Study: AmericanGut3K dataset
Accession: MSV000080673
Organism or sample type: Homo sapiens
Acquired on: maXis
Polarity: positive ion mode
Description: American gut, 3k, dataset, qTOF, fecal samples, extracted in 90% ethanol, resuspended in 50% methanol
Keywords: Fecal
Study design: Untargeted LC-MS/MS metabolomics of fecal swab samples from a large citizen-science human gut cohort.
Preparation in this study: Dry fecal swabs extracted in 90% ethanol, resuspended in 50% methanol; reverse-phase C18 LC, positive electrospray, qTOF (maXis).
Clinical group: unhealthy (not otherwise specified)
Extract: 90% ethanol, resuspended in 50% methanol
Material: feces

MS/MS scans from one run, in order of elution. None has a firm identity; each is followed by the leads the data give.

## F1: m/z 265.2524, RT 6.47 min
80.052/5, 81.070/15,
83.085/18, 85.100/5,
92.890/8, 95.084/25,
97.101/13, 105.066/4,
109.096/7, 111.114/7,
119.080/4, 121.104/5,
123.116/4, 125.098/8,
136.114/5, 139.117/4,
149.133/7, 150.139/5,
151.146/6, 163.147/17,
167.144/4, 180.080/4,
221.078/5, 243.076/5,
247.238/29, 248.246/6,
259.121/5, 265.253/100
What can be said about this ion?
Ion formula C18H33O+; adduct and structure open.

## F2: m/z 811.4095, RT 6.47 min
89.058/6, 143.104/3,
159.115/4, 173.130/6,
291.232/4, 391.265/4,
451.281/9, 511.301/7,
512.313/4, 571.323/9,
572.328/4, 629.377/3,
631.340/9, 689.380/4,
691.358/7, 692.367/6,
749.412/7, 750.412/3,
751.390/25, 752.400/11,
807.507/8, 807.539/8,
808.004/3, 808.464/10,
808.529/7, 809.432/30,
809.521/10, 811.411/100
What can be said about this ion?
Ion formula probably C41H63O16+. A better scan would help confirm this.

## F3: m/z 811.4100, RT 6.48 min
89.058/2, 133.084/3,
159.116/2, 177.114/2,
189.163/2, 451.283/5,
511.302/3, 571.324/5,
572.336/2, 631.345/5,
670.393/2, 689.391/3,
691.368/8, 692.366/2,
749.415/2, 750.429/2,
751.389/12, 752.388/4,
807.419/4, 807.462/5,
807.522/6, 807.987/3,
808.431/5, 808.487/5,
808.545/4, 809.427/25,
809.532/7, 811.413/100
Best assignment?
Losses from the precursor: C2H4O2 to 751.389, C6H12O6 to 631.345.

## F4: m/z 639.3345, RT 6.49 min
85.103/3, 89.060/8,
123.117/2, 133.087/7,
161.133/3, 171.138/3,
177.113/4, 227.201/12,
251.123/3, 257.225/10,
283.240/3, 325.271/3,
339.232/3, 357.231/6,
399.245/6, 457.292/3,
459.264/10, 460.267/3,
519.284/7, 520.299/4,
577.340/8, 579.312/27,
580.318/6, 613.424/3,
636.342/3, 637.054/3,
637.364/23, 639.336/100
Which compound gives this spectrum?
Ion formula probably C31H52NaO12+. A better scan would help confirm this.

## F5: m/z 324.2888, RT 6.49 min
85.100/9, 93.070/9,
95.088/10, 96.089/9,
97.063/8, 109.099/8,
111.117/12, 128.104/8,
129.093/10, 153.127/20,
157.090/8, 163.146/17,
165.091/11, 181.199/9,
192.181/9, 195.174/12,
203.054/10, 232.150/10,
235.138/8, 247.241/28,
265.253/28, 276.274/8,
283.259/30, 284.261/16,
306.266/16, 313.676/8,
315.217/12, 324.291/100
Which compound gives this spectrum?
Ion formula probably C20H38NO2+.

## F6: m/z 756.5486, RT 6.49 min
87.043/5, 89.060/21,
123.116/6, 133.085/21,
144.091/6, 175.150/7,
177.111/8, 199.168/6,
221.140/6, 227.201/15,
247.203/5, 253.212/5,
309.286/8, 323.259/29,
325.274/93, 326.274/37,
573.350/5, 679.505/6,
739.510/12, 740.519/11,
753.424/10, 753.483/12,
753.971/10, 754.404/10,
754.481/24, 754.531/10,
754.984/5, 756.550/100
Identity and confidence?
Tentative formulas, best first: C40H80NNaO8P+ 0.16. Low-mass fragments fit 123.116 C9H15+, 89.060 C4H9O2+, 87.043 C4H7O2+. Possible markers: 89.060 (polyethylene glycol unit).

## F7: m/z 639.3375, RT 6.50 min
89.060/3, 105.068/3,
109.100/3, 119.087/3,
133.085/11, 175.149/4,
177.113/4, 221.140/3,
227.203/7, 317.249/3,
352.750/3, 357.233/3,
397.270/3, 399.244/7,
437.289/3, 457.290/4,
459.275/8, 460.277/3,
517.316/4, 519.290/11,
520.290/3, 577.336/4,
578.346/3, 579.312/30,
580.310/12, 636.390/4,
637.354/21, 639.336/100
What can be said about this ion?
Ion formula probably C31H52NaO12+. A better scan would help confirm this.
Peak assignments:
89.060 = C4H9O2+
109.100 = C8H13+
133.085 = C6H13O3+
397.270 = C24H38NaO3+
457.290 = C26H42NaO5+
519.290 = C27H44NaO8+
577.336 = C30H50NaO9+
579.312 = C29H48NaO10+
639.336 = C31H52NaO12+ precursor

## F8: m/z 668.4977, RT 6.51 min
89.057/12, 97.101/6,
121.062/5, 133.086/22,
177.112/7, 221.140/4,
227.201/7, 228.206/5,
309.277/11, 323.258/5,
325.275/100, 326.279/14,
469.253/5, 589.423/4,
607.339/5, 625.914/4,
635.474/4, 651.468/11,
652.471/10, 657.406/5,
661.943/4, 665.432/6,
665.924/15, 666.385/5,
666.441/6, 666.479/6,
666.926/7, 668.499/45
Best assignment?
Losses from the precursor: NH3 to 651.468. Low-mass fragments fit 133.086 C6H13O3+, 97.101 C7H13+. Possible markers: 133.086 (polyethylene glycol unit).

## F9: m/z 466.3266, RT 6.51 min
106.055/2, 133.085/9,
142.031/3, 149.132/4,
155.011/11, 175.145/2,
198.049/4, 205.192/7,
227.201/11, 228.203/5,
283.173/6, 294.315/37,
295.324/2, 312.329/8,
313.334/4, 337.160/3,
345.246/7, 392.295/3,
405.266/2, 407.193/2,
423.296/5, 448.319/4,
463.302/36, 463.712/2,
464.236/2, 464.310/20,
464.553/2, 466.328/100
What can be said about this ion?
Ion formula C23H49NO6P+; adduct and structure open. A better scan would help confirm this.

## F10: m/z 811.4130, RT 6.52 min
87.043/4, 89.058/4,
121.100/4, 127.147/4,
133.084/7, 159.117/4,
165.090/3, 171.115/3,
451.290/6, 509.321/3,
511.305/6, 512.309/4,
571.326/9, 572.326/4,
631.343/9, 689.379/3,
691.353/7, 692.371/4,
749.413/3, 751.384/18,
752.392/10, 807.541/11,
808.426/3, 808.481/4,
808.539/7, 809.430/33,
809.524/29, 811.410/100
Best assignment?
Ion formula probably C39H64NaO16+. A better scan would help confirm this.

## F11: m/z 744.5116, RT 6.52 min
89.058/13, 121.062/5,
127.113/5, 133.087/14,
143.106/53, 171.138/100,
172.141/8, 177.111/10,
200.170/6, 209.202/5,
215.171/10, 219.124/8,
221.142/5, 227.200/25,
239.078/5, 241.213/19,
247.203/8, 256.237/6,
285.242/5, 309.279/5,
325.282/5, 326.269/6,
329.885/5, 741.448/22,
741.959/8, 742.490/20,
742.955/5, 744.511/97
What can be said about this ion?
Ion formula probably C36H74NO14+.
Ranked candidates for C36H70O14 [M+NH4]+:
CCCCCCCC(=O)OCCOCCOCCOCCOCCOCCOCCOCCOCCOCCOCCOC(=O)CCCCC: 0.45
not listed: 0.55
Peak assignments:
143.106 = C8H15O2+
171.138 = C10H19O2+
219.124 = C10H19O5+
227.200 = C14H27O2+
285.242 = C17H33O3+
309.279 = C20H37O2+
326.269 = C19H36NO3+
744.511 = C36H74NO14+ precursor

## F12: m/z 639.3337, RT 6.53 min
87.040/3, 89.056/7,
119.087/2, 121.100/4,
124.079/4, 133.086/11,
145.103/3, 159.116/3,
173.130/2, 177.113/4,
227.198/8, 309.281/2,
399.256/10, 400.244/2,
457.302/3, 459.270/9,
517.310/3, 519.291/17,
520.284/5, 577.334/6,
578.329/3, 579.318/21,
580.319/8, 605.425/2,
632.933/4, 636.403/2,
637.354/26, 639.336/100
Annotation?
Ion formula probably C31H52NaO12+. A better scan would help confirm this.
Peak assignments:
121.100 = C9H13+
133.086 = C6H13O3+
159.116 = C12H15+
399.256 = C18H39O9+
457.302 = C21H45O10+
459.270 = C25H40NaO6+
517.310 = C28H46NaO7+
577.334 = C30H50NaO9+
579.318 = C31H47O10+
639.336 = C31H52NaO12+ precursor

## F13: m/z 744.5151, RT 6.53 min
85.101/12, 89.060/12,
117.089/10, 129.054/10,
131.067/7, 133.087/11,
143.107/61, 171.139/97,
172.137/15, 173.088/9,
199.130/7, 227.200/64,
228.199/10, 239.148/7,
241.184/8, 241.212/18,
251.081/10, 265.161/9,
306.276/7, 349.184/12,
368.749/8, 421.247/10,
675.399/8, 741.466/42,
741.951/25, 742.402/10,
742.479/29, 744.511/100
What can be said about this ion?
Ion formula probably C36H74NO14+.
Ranked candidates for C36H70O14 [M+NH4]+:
CCCCCCCC(=O)OCCOCCOCCOCCOCCOCCOCCOCCOCCOCCOCCOC(=O)CCCCC: 0.45
not listed: 0.55
Peak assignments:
85.101 = C6H13+
89.060 = C4H9O2+
129.054 = C6H9O3+
133.087 = C6H13O3+
143.107 = C8H15O2+
171.139 = C10H19O2+
227.200 = C14H27O2+
239.148 = C10H23O6+
349.184 = C16H29O8+
744.511 = C36H74NO14+ precursor

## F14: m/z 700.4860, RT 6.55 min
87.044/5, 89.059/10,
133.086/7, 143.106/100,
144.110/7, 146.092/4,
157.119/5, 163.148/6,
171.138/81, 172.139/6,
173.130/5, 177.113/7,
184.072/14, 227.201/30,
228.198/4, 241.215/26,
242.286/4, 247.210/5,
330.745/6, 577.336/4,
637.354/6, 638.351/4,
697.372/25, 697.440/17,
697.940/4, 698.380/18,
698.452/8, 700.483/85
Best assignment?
Ion formula probably C34H70NO13+.
Ranked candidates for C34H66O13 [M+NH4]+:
CCCCCCCC(=O)OCCOCCOCCOCCOCCOCCOCCOCCOCCOCCOC(=O)CCCCC: 0.20
CCCCCC(=O)OCCOCCOCCOCCOCCOCCOCCOCCOCCOCCOC(=O)C(CC)CCCC: 0.13
not listed: 0.67
Peak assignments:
87.044 = C4H7O2+
89.059 = C4H9O2+
133.086 = C6H13O3+
143.106 = C8H15O2+
163.148 = C12H19+
171.138 = C10H19O2+
184.072 = C9H12O4+•
227.201 = C14H27O2+
241.215 = C15H29O2+
700.483 = C34H70NO13+ precursor

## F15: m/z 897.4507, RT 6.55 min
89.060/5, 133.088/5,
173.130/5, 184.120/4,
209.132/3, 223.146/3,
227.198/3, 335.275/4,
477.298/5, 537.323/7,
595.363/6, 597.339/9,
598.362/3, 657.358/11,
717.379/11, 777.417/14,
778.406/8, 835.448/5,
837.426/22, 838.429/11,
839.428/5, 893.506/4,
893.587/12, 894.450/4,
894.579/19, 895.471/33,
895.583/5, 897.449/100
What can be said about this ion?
Ion formula probably C43H70NaO18+. A better scan would help confirm this.

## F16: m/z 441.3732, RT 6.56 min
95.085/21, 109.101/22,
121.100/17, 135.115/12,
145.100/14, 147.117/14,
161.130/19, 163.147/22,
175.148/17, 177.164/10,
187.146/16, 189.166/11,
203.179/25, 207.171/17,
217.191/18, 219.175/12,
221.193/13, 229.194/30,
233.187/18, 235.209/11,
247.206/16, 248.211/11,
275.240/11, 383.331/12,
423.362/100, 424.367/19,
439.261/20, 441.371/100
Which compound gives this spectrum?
[M+H]+ of C30H48O2; a weak lead is Soyaspongenol C, CC1(C)C=CC2(C)CCC3(C)C(=CCC4C5(C)CCC(O)C(C)(CO)C5CCC43C)C2C1 or something close to it. Likely class: Prenol lipids.
Ranked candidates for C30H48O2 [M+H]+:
Soyaspongenol C, CC1(C)C=CC2(C)CCC3(C)C(=CCC4C5(C)CCC(O)C(C)(CO)C5CCC43C)C2C1: 0.26
CC1(C)CCC23CCC4(C)C(CCC5C6(C)CC(=O)CC(C)(C)C6CCC54C)C2C1OC3: 0.11
allobetulone, CC1(C)CCC23CCC4(C)C(CCC5C6(C)CCC(=O)C(C)(C)C6CCC54C)C2C1OC3: 0.08
not listed: 0.55
Peak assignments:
95.085 = C7H11+
109.101 = C8H13+
121.100 = C9H13+
147.117 = C11H15+
175.148 = C13H19+
177.164 = C13H21+
203.179 = C15H23+
229.194 = C17H25+
247.206 = C17H27O+
383.331 = C27H43O+
423.362 = C30H47O+
441.371 = C30H49O2+ precursor

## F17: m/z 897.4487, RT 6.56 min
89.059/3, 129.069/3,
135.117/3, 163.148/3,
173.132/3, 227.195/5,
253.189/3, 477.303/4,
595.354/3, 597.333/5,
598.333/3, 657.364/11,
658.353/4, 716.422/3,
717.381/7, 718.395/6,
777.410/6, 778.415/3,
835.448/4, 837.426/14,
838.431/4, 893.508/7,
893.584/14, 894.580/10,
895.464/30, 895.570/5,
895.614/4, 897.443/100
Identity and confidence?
Ion formula probably C43H70NaO18+. A better scan would help confirm this.

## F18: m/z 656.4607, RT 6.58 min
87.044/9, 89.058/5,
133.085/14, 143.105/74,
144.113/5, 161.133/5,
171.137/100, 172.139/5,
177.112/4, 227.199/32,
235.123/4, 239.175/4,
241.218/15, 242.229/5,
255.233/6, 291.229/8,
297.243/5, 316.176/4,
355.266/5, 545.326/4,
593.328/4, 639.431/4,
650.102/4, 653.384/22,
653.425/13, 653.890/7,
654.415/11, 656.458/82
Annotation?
Ion formula probably C32H66NO12+. A better scan would help confirm this.
Peak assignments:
87.044 = C4H7O2+
133.085 = C6H13O3+
161.133 = C12H17+
171.137 = C10H19O2+
227.199 = C14H27O2+
297.243 = C18H33O3+
316.176 = C15H26NO6+
639.431 = C32H63O12+
656.458 = C32H66NO12+ precursor

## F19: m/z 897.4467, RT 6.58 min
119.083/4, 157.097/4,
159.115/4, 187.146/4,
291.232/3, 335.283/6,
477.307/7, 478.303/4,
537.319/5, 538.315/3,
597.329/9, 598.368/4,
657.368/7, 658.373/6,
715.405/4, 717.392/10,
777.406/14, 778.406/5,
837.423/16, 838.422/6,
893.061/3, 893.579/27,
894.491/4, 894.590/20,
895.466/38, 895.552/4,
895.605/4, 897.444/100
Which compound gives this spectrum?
Ion formula probably C43H70NaO18+. A better scan would help confirm this.
